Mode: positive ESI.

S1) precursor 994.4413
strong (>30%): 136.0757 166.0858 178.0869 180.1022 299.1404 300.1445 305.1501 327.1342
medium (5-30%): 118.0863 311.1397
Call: Fragments with one fitting formula: 136.0757 C8H10NO+, 118.0863 C5H12NO2+. Observed at 320 s.

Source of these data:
Organism or sample type: Amycolatopsis japonicum
Acquired on: Orbitrap ID-X
Preparation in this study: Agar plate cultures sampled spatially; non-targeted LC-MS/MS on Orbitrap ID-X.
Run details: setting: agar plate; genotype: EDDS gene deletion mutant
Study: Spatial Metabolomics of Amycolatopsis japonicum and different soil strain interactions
